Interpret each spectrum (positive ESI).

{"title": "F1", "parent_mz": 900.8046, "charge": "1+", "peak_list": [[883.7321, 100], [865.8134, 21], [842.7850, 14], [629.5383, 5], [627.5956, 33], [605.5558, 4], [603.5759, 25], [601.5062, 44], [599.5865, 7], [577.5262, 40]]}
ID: Ion formula probably C57H106NO6+. Eluted at 28.0 min.

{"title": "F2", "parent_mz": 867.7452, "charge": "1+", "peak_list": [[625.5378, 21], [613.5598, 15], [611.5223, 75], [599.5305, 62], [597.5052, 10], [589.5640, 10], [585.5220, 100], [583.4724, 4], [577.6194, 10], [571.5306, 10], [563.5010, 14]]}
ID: Ion formula C54H100NaO6+; adduct and structure open. A better scan would help confirm this. Eluted at 28.1 min.

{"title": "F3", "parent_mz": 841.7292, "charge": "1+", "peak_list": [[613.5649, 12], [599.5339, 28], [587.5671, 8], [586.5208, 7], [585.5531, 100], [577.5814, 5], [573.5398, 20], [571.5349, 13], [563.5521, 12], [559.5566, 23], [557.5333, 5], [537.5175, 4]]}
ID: Ion formula C52H98NaO6+; adduct and structure open. A better scan would help confirm this. Eluted at 28.1 min.

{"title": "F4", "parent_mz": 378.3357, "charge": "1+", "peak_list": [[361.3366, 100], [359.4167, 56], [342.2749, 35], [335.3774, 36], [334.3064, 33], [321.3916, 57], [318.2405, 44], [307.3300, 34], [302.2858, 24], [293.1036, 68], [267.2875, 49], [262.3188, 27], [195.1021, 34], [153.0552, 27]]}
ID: Ion formula C22H45NNaO2+; adduct and structure open. Another ion of the same compound would help confirm this. Much of the strong signal is not assigned to this ion. Eluted at 28.1 min.

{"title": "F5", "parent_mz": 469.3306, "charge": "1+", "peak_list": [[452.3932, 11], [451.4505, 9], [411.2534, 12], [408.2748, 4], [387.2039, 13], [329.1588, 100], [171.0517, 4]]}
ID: Ion formula probably C28H46NaO4+. A better scan would help confirm this. Much of the strong signal is not assigned to this ion. Eluted at 28.2 min.

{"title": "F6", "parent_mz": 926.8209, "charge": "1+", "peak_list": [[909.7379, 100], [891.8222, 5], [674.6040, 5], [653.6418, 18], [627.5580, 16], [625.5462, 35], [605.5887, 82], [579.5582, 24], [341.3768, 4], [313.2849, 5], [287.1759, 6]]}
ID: Ion formula C59H108NO6+; adduct and structure open. Eluted at 28.2 min.

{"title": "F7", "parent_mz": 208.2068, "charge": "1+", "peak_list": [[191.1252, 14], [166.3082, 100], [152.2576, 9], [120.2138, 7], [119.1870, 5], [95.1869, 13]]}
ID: Ion formula C14H26N+; adduct and structure open. A better scan would help confirm this. Much of the strong signal is not assigned to this ion. Eluted at 28.2 min.

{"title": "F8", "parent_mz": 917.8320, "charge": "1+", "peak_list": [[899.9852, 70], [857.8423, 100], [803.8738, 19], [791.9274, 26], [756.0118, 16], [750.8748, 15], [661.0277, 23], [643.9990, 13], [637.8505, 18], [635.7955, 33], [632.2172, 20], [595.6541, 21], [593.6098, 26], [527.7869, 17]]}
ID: Ion formula probably C57H109N2O6+. Another ion of the same compound would help confirm this. Eluted at 28.3 min.

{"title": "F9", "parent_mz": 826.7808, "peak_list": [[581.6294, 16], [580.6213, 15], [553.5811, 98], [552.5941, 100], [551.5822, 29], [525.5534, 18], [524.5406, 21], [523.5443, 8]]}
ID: Ion formula probably C51H102NO6+. The selected precursor is its M+2 isotope peak. Eluted at 28.3 min.

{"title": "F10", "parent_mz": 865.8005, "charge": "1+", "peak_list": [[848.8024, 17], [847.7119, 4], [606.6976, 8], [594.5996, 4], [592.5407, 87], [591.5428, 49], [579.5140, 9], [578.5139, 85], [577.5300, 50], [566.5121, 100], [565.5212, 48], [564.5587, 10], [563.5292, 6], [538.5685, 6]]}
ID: Ion formula probably C53H105N2O6+. Eluted at 28.3 min.

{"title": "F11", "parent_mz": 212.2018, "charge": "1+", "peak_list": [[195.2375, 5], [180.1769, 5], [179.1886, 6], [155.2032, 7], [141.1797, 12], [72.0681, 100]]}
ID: Ion formula probably C13H26NO+. Much of the strong signal is not assigned to this ion. Eluted at 28.4 min.

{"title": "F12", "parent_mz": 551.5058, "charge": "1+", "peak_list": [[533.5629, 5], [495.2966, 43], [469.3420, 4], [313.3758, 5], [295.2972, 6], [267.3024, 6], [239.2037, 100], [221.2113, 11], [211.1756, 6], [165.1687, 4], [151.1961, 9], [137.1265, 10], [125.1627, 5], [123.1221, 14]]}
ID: Ion formula probably C35H67O4+. A better scan would help confirm this. Eluted at 28.4 min.

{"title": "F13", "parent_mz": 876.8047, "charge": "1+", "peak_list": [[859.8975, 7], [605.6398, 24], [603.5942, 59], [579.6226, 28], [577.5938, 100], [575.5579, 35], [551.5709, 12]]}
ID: Ion formula C55H106NO6+; adduct and structure open. A better scan would help confirm this. Eluted at 28.4 min.

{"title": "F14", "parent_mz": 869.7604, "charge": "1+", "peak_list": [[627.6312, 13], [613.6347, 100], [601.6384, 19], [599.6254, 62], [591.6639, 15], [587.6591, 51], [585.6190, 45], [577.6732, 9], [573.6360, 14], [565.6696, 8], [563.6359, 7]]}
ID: Ion formula C54H102NaO6+; adduct and structure open. A better scan would help confirm this. Eluted at 28.5 min.

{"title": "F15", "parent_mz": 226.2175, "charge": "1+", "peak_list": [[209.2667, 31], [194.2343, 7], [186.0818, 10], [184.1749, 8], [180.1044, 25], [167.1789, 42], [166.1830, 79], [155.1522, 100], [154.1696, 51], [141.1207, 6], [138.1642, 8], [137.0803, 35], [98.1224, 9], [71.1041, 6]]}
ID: Ion formula probably C14H28NO+. A better scan would help confirm this. Much of the strong signal is not assigned to this ion. Eluted at 28.5 min.

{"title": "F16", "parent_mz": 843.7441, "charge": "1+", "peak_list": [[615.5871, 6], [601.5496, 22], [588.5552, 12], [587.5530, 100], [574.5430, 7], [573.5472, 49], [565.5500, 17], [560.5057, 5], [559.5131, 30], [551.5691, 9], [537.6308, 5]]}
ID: Ion formula C52H100NaO6+; adduct and structure open. A better scan would help confirm this. Eluted at 28.6 min.

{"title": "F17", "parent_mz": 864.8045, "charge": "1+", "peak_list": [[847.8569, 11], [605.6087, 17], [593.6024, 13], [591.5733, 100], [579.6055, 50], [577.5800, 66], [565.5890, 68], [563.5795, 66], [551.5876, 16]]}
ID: Ion formula C54H106NO6+; adduct and structure open. A better scan would help confirm this. Eluted at 28.6 min.

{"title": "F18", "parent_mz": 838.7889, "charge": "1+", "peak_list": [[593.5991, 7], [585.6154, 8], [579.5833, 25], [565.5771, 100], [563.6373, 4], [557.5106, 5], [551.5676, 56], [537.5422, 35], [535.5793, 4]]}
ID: Ion formula probably C52H104NO6+. Eluted at 28.6 min.

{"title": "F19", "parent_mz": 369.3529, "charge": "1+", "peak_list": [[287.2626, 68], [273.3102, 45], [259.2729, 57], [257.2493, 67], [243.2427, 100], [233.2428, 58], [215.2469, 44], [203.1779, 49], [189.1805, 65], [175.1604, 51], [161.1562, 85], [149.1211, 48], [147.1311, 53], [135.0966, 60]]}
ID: Ion formula C27H45+; adduct and structure open. A better scan would help confirm this. Much of the strong signal is not assigned to this ion. Eluted at 28.6 min.

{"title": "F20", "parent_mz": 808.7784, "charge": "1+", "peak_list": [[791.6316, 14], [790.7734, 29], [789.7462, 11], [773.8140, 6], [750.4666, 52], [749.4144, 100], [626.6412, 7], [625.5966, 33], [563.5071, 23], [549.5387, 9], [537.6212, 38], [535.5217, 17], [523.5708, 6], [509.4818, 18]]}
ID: Ion formula probably C51H102NO5+. Eluted at 28.6 min.

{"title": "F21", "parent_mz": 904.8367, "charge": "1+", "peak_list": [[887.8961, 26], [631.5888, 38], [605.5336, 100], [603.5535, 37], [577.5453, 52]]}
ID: Ion formula probably C57H110NO6+. Eluted at 28.6 min.

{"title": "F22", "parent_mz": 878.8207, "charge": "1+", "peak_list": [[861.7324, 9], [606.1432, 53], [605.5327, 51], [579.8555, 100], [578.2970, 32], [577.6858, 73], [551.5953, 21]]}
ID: Ion formula probably C55H108NO6+. Much of the strong signal is not assigned to this ion. Eluted at 28.7 min.

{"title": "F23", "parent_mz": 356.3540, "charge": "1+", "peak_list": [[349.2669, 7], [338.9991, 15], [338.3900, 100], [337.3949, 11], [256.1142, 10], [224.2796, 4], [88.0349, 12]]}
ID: Ion formula probably C22H46NO2+. Much of the strong signal is not assigned to this ion. Eluted at 28.7 min.

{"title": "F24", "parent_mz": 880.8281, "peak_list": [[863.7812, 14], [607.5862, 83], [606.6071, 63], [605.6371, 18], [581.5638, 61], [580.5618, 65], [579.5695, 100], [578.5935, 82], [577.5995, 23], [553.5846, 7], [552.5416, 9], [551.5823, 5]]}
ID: Ion formula probably C55H108NO6+. The selected precursor is its M+2 isotope peak. Eluted at 28.7 min.

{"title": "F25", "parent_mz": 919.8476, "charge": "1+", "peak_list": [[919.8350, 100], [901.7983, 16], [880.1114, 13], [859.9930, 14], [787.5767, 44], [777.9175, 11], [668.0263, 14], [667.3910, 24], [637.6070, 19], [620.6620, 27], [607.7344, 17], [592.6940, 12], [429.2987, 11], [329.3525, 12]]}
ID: Ion formula probably C57H111N2O6+. Another ion of the same compound would help confirm this. Eluted at 28.7 min.

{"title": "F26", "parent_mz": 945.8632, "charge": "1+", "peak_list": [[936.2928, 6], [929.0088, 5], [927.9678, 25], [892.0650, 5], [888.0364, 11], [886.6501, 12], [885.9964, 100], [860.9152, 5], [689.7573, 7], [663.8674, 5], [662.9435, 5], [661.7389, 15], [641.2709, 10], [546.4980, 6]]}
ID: Ion formula probably C59H113N2O6+. Another ion of the same compound would help confirm this. Eluted at 28.8 min.

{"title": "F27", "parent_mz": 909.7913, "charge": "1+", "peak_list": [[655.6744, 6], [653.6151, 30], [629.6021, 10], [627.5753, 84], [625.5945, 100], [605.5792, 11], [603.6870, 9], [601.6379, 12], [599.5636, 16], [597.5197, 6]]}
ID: Ion C57H106NaO6+, likely [M+Na]+ of C57H106O6; structure open. Class: Glycerolipids. A better scan would help confirm this. Confidence 0.92. Eluted at 28.8 min.
Annotated peaks: 599.5636 = C37H75O5+; 625.5945 = C43H77O2+; 627.5753 = C42H75O3+; 655.6744 = C44H88NaO+

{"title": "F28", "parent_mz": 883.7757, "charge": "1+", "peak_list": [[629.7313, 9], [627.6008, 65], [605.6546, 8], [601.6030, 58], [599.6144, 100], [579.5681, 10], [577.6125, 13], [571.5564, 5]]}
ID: Ion formula C55H104NaO6+; adduct and structure open. A better scan would help confirm this. Eluted at 28.9 min.

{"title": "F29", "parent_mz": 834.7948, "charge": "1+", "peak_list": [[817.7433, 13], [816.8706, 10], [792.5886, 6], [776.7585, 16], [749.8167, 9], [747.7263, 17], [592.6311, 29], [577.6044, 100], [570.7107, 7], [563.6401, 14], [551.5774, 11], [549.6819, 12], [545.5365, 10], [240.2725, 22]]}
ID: Ion formula probably C53H104NO5+. Eluted at 28.9 min.

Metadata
Organism: Homo sapiens
MS platform: LTQ Orbitrap Velos
Preparation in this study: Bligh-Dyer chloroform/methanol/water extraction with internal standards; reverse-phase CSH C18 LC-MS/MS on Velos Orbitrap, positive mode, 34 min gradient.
Time: 48 h
Material: cells
Strain: HEK293T
Dataset: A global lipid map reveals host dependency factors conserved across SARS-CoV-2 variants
